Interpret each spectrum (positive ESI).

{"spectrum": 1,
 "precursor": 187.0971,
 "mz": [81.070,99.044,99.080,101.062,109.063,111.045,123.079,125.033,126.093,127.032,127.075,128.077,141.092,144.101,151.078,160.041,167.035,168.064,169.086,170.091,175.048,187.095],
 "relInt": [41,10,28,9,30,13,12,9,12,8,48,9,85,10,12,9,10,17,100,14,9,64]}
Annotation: Losses from the precursor: H2O to 169.086, CH2O2 to 141.092, C2H4O2 to 127.075. Small ions: 141.092 C8H13O2+, 81.070 C6H9+. Formula: undetermined. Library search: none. RT 45 s.

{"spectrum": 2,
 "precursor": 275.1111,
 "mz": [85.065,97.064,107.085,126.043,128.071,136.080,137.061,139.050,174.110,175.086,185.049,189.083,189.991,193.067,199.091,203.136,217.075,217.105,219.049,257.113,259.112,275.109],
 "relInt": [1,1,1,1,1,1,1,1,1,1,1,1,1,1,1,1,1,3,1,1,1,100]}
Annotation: Losses from the precursor: C4H8 to 219.049. Small ions: 139.050 C6H7N2O2+, 128.071 C6H10NO2+, 85.065 C5H9O+. Formula: undetermined. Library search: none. RT 58 s.

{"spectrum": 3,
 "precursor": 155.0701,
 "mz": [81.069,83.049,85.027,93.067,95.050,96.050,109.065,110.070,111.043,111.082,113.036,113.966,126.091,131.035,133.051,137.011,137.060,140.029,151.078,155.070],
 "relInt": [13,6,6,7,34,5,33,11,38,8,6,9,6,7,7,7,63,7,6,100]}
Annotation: Best ion formula, uncertain: C8H11O3+. Possibly formed in the source. RT 67 s.

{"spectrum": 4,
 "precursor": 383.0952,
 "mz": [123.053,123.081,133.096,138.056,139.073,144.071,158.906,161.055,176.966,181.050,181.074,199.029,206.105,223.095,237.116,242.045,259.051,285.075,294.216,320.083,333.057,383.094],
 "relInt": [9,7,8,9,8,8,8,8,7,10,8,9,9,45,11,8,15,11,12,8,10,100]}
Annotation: Small ions: 138.056 C7H8NO2+, 123.081 C8H11O+. Formula: undetermined. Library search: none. RT 96 s.

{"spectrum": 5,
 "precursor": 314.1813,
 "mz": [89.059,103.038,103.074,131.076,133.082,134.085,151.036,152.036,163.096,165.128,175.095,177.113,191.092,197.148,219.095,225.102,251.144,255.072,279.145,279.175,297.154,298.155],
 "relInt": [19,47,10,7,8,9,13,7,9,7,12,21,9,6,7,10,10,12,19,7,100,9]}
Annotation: Ion C12H28NO8+, likely [M+NH4]+ of C12H24O8; structure open. This scan alone may not settle the call. RT 103 s.
Fragment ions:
89.059 C4H9O2+
103.038 C4H7O3+
163.096 C7H15O4+ loss of C5H13NO4
165.128 C11H17O+ loss of CH11NO7
297.154 C12H25O8+ loss of NH3

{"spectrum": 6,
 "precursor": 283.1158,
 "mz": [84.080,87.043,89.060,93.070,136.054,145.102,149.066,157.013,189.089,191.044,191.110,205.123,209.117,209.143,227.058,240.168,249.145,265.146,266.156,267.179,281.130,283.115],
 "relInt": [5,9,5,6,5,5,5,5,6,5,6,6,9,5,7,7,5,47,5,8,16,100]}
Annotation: Small ions: 145.102 C11H13+, 93.070 C7H9+, 89.060 C4H9O2+, 84.080 C5H10N+. Formula: undetermined. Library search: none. RT 132 s.

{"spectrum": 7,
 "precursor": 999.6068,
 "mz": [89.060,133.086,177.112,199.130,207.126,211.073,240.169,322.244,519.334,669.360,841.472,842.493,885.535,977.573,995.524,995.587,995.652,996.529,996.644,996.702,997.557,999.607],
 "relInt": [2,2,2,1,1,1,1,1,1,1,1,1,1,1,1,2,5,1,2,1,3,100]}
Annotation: Small ions: 89.060 C4H9O2+. Possible markers: 89.060 (polyethylene glycol unit). Formula: undetermined. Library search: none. RT 259 s.

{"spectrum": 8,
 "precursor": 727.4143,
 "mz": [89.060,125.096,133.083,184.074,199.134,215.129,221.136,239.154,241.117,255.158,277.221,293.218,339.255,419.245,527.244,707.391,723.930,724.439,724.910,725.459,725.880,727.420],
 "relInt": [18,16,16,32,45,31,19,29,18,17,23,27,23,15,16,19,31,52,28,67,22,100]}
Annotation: Small ions: 125.096 C8H13O+, 89.060 C4H9O2+. Possible markers: 89.060 (polyethylene glycol unit). Formula: undetermined. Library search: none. RT 309 s.

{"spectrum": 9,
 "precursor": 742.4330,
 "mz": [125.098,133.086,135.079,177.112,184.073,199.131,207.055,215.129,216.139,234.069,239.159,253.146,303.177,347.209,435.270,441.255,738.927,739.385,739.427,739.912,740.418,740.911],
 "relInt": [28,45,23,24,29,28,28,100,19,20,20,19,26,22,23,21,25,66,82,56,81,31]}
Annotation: Formula: undetermined. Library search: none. RT 311 s.

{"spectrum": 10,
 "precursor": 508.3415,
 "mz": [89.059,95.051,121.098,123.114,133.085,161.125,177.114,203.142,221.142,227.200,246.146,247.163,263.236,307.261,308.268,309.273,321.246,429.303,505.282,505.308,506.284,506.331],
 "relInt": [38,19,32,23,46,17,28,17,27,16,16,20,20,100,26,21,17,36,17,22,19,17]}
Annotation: Small ions: 89.059 C4H9O2+. Possible markers: 89.059 (polyethylene glycol unit). Formula: undetermined. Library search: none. RT 343 s.

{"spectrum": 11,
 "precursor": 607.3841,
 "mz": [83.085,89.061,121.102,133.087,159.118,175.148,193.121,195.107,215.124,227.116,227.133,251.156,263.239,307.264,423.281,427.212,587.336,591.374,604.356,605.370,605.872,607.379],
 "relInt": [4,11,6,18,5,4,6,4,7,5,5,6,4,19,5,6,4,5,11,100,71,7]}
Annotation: Small ions: 121.102 C9H13+. Formula: undetermined. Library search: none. RT 345 s.

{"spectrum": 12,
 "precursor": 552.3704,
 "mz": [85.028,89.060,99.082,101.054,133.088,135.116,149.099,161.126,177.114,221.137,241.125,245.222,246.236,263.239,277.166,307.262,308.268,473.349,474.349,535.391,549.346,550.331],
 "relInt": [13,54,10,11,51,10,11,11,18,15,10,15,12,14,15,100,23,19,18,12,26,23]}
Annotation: Small ions: 89.060 C4H9O2+, 85.028 C4H5O2+. Possible markers: 89.060 (polyethylene glycol unit). Formula: undetermined. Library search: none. RT 346 s.

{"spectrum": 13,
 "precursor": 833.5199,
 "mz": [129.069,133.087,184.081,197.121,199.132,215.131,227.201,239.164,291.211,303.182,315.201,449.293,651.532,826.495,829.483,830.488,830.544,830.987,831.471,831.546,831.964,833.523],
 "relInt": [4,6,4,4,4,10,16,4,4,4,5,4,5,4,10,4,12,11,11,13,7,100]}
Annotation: Small ions: 129.069 C10H9+. Formula: undetermined. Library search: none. RT 359 s.

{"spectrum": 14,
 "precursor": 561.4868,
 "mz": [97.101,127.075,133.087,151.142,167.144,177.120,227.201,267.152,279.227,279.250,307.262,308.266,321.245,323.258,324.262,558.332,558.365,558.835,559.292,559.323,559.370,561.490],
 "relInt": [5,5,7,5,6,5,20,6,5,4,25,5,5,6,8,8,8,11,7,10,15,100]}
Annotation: Best ion formula, uncertain: C36H65O4+. This scan alone may not settle the call. RT 361 s.

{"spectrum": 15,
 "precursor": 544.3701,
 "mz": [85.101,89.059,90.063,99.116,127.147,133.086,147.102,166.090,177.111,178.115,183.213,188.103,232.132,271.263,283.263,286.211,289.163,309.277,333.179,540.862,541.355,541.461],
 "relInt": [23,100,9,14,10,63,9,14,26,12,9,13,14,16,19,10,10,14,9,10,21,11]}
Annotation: Best ion formula, uncertain: C25H54NO11+. RT 414 s.
Fragment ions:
85.101 C6H13+
89.059 C4H9O2+
147.102 C7H15O3+
177.111 C8H17O4+
271.263 C17H35O2+
283.263 C18H35O2+

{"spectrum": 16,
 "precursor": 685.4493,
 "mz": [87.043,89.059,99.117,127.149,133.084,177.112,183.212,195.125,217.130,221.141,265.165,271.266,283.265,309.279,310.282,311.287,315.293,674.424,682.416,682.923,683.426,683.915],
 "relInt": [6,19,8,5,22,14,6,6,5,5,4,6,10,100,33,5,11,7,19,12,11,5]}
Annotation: Small ions: 127.149 C9H19+, 99.117 C7H15+, 89.059 C4H9O2+. Possible markers: 89.059 (polyethylene glycol unit). Formula: undetermined. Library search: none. RT 419 s.

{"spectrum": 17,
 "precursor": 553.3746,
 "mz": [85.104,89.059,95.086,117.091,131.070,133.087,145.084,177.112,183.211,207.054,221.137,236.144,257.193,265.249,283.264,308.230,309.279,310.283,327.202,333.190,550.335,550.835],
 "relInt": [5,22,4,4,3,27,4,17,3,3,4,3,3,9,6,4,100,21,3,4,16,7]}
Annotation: Small ions: 89.059 C4H9O2+. Possible markers: 89.059 (polyethylene glycol unit). Formula: undetermined. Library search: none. RT 424 s.

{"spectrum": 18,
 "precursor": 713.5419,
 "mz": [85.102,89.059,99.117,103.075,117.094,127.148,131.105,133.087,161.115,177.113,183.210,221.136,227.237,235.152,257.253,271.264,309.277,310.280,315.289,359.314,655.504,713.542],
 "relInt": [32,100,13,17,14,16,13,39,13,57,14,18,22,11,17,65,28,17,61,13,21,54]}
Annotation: Small ions: 127.148 C9H19+, 99.117 C7H15+, 89.059 C4H9O2+, 85.102 C6H13+. Possible markers: 89.059 (polyethylene glycol unit). Formula: undetermined. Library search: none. RT 426 s.

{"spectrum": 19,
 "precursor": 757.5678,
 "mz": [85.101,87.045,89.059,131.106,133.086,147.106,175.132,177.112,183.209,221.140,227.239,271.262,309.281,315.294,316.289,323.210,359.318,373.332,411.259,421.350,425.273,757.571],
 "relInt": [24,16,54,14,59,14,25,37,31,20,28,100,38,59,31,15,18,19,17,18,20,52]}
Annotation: Ion C39H81O13+, likely [M+H]+ of C39H80O13; structure open. RT 426 s.
Fragment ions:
85.101 C6H13+
87.045 C4H7O2+
89.059 C4H9O2+
131.106 C7H15O2+
175.132 C9H19O3+
177.112 C8H17O4+
271.262 C17H35O2+
373.332 C22H45O4+
411.259 C19H39O9+
425.273 C20H41O9+
757.571 precursor
Possible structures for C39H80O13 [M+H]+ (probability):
CCCCCCCCCCCCCCCOCCOCCOCCOCCOCCOCCOCCOCCOCCOCCOCCOCCO, p=0.09
CCCCCCCCCCCCCOCC(CC)OCCOCCOCCOCCOCCOCCOCCOCCOCCOCCOCCO, p=0.03
none of these, p=0.88

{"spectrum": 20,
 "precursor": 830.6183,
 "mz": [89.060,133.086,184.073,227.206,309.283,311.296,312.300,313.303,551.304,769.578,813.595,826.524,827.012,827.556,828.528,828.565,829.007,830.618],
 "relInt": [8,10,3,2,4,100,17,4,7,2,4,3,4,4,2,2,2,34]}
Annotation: Best ion formula, uncertain: C42H88NO14+. RT 470 s.

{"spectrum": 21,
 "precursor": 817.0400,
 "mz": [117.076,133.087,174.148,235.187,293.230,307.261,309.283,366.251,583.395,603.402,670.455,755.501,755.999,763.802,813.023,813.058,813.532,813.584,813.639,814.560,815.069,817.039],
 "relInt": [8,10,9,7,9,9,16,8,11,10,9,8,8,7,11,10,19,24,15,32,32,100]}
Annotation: Formula: undetermined. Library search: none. RT 577 s.

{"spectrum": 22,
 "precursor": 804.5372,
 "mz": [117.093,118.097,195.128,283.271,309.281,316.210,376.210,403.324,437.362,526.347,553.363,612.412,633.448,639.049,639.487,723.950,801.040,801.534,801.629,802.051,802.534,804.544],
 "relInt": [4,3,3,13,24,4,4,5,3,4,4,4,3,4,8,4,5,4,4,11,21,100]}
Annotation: Small ions: 118.097 C4H12N3O+. Formula: undetermined. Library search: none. RT 596 s.

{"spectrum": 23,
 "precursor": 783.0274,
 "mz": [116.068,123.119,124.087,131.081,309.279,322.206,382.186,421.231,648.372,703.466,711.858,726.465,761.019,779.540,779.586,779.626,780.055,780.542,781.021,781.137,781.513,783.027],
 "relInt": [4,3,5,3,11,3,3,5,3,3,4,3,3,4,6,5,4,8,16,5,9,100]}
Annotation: Small ions: 131.081 C5H11N2O2+, 124.087 C6H10N3+. Formula: undetermined. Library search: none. RT 597 s.

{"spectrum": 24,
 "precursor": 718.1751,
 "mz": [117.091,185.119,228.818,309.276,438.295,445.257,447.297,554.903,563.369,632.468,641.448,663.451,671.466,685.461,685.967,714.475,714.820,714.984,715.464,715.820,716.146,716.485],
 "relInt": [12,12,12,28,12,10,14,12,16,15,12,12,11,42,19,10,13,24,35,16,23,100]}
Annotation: Small ions: 117.091 C6H13O2+. Formula: undetermined. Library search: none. RT 613 s.
